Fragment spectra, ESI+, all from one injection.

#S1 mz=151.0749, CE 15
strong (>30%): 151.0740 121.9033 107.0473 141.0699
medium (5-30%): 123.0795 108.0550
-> Ion formula C9H11O2+; adduct and structure open. A better scan would help confirm this. Much of the strong signal is not assigned to this ion. Observed at 5.4 min.

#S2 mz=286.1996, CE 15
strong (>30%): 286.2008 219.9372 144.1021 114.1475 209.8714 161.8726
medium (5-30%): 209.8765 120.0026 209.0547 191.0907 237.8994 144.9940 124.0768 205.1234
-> Best ion formula, uncertain: C15H28NO4+. A better scan would help confirm this. Much of the strong signal is not assigned to this ion. Observed at 5.5 min.

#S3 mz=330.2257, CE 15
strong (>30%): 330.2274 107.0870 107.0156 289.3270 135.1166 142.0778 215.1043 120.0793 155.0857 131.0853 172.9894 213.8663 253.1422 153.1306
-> Best ion formula, uncertain: C17H32NO5+. A better scan would help confirm this. Much of the strong signal is not assigned to this ion. Observed at 5.5 min.

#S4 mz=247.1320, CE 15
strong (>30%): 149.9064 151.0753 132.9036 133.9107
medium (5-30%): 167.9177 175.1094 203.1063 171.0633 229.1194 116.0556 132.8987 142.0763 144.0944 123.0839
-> Best ion formula, uncertain: C15H19O3+. Much of the strong signal is not assigned to this ion. Observed at 5.5 min.

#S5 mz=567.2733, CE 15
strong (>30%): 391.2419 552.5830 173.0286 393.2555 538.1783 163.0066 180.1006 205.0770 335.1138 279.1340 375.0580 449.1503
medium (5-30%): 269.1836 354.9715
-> Best ion formula, uncertain: C27H44NaO11+. A better scan would help confirm this. Much of the strong signal is not assigned to this ion. Observed at 5.5 min.

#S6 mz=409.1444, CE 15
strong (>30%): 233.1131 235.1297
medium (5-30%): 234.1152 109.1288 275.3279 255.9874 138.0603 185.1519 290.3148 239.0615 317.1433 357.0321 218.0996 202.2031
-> Mass differences fit C6H8O6 to 233.1131. Observed at 5.6 min.

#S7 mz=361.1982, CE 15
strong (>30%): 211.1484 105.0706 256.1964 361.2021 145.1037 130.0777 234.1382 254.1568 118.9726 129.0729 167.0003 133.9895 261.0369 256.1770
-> Best ion formula, uncertain: C21H29O5+. A better scan would help confirm this. Much of the strong signal is not assigned to this ion. Observed at 5.6 min.

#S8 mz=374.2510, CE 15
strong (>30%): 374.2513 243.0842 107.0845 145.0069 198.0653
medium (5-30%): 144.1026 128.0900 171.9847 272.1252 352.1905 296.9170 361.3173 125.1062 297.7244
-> Best ion formula, uncertain: C19H36NO6+. A better scan would help confirm this. Much of the strong signal is not assigned to this ion. Observed at 5.7 min.

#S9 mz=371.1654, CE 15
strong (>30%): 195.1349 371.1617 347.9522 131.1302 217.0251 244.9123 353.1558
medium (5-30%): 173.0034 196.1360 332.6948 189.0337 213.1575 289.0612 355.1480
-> Mass differences fit H2O to 353.1558, C6H8O6 to 195.1349. Small ions: 131.1302 C5H15N4+. Observed at 5.7 min.

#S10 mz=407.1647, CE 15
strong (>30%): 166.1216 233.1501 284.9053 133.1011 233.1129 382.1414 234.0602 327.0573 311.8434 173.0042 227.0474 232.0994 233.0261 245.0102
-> Small ions: 133.1011 C10H13+. Observed at 5.7 min.

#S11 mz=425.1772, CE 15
strong (>30%): 304.0815 249.1107 305.0880 [C12H17O9+] 347.0436 132.0442
medium (5-30%): 347.0523 131.0729 283.7955 232.0621 249.1460 [C13H22NaO3+] 289.0877 [C10H18NaO8+] 194.0006 219.0052 347.0378
-> Likely formula C19H30O9 ([M+Na]+, ion C19H30NaO9+). A better scan would help confirm this. (p = 0.87). Observed at 5.7 min.

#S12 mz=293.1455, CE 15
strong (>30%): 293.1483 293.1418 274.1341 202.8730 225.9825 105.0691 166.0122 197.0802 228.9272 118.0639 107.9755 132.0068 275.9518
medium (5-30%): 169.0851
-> Ion formula C13H22N2NaO4+; adduct and structure open. A better scan would help confirm this. Much of the strong signal is not assigned to this ion. Observed at 5.7 min.

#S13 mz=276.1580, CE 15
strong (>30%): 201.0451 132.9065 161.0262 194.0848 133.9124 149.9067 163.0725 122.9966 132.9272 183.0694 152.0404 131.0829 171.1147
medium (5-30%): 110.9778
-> Ion formula C16H22NO3+; adduct and structure open. A better scan would help confirm this. Much of the strong signal is not assigned to this ion. Observed at 5.8 min.

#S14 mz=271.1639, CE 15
strong (>30%): 130.0504 [C5H8NO3+]
medium (5-30%): 157.1031 115.0577 217.0853 255.2021 159.1169 [C12H15+] 178.9880 186.1383 171.1146 196.0534 267.9751 155.1469 135.1170 [C10H15+] 114.1265 [C7H16N+]
-> Likely formula C13H22N2O4 ([M+H]+, ion C13H23N2O4+). Class: Carboxylic acids and derivatives. A better scan would help confirm this. (p = 0.72). Observed at 5.8 min.

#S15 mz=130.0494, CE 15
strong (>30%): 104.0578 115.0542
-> Best ion formula, uncertain: C5H8NO3+. Much of the strong signal is not assigned to this ion. Observed at 5.8 min.

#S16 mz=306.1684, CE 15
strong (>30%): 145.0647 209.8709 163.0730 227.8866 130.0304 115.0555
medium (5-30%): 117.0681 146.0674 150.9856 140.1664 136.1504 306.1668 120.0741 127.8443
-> Best ion formula, uncertain: C17H24NO4+. A better scan would help confirm this. Much of the strong signal is not assigned to this ion. Observed at 5.8 min.

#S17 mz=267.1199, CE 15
strong (>30%): 165.0539 [C9H9O3+] 203.1047 121.0643 [C8H9O+] 149.0942 189.0908 [C12H13O2+ (loss of C2H6O3)] 147.0438 [C9H7O2+] 151.0372 161.0956 [C11H13O+] 142.0765 253.1944
medium (5-30%): 185.0949 [C13H13O+ (loss of CH6O4)] 129.0706 [C10H9+] 267.1184 157.1014 [C12H13+]
-> Best ion formula, uncertain: C14H19O5+. (p = 0.65). Observed at 5.8 min.

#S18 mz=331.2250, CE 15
strong (>30%): 109.1013 [C8H13+]
medium (5-30%): 331.2247 [precursor] 128.0633 127.1127 [C8H15O+] 253.1936 [C19H25+ (loss of C2H6O3)] 161.0959 [C11H13O+] 155.0878 232.8291 189.1250 214.1096 295.2097 148.0851 112.0232 173.0979
-> Ion formula C21H31O3+; adduct and structure open. A better scan would help confirm this. (p = 0.98). Observed at 5.8 min.
Structure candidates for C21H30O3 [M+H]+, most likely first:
0.10 CC(=O)OC1CCC2(C)C(CCC3C4=CCC(=O)C4(C)CCC32)C1
0.06 CC(=O)OC1CCC2(C)C(CCC3C4=CC(=O)CC4(C)CCC32)C1
0.04 CC(=O)OC1CCC2(C)C(CCC3C4CCC(=O)C(C)=C4CC32)C1
0.03 CC(=O)OC1CCC2(C)C3=CC(=O)C4(C)CCCC4C3CCC2C1
0.77 none of these

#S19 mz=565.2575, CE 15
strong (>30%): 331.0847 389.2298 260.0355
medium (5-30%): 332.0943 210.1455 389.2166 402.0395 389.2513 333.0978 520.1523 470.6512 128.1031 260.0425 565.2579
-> Ion formula C27H42NaO11+; adduct and structure open. A better scan would help confirm this. Much of the strong signal is not assigned to this ion. Observed at 5.8 min.

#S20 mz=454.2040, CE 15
strong (>30%): 278.1745 [C16H24NO3+] 279.1554
medium (5-30%): 277.1781 [C17H25O3+] 279.1775 131.0478 190.1374 277.1467 276.1577 349.4315 260.1656 [C16H22NO2+] 280.1510 286.2072 261.1844 [C17H25O2+] 144.0949
-> Likely formula C22H31NO9 ([M+H]+, ion C22H32NO9+). A better scan would help confirm this. (p = 0.89). Observed at 5.9 min.
Structure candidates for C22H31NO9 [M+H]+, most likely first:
0.07 O=C(O)C1OC(Oc2cc(CCCCC(=O)N3CCCCC3)ccc2O)C(O)C(O)C1O (in silico)
0.07 O=C(O)C1OC(Oc2ccc(CCCCC(=O)N3CCCCC3)cc2O)C(O)C(O)C1O (in silico)
0.86 none of these

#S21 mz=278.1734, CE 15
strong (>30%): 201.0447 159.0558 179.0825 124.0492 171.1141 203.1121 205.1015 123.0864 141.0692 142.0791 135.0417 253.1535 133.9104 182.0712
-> Ion formula C16H24NO3+; adduct and structure open. A better scan would help confirm this. Much of the strong signal is not assigned to this ion. Observed at 5.9 min.

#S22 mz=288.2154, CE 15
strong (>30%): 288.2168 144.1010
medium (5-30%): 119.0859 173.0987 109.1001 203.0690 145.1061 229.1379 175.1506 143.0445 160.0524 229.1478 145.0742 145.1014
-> Best ion formula, uncertain: C15H30NO4+. A better scan would help confirm this. Observed at 5.9 min.

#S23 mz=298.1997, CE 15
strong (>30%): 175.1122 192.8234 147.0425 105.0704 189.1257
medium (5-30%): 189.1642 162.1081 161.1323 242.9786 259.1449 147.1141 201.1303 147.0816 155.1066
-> Ion formula C16H28NO4+; adduct and structure open. A better scan would help confirm this. Much of the strong signal is not assigned to this ion. Observed at 5.9 min.

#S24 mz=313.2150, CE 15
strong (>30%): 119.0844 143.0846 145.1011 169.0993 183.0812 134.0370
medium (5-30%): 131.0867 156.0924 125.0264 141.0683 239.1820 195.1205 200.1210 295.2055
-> Best ion formula, uncertain: C21H29O2+. Much of the strong signal is not assigned to this ion. Observed at 6.0 min.

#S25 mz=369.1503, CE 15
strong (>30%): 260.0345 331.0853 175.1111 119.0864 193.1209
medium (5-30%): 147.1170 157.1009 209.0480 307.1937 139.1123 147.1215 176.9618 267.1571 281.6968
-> Mass differences fit C6H8O6 to 193.1209. Small ions: 147.1170 C11H15+, 119.0864 C9H11+. Observed at 6.0 min.

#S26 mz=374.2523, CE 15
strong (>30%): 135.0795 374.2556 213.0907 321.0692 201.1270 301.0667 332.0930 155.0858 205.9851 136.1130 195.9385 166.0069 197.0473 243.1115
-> Best ion formula, uncertain: C19H36NO6+. Another ion of the same compound would help confirm this. Much of the strong signal is not assigned to this ion. Observed at 6.0 min.

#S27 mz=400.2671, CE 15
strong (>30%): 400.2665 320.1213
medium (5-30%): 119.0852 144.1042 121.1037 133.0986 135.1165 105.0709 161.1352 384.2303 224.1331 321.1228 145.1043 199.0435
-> Small ions: 105.0709 C8H9+. Observed at 6.1 min.

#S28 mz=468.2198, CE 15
strong (>30%): 292.1893 [C17H26NO3+]
medium (5-30%): 293.1918 207.1017 [C12H15O3+] 168.1377 [C10H18NO+] 163.0730
weak (<5%): 131.0500 [C9H7O+] 294.1955
-> Likely formula C23H33NO9 ([M+H]+, ion C23H34NO9+). (p = 0.89). Observed at 6.1 min.
Structure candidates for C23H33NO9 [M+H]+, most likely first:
0.20 COc1cc(CCCCC(=O)N2CCCCC2)ccc1OC1OC(C(=O)O)C(O)C(O)C1O (in silico)
0.80 none of these

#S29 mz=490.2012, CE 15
strong (>30%): 314.1718 [C17H25NNaO3+]
medium (5-30%): 315.1752 153.0167 [C5H6NaO4+] 317.1001 490.2069 [precursor] 227.1156 473.1880 255.1137 490.1945
weak (<5%): 191.0699 [C11H11O3+] 306.1057 165.0912 [C10H13O2+] 312.2181 [C17H30NO4+] 253.1915
-> Likely formula C23H33NO9 ([M+Na]+, ion C23H33NNaO9+). Another ion of the same compound would help confirm this. (p = 0.75). Observed at 6.1 min.

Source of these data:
Mass spectrometer: Waters SYNAPT G2-S
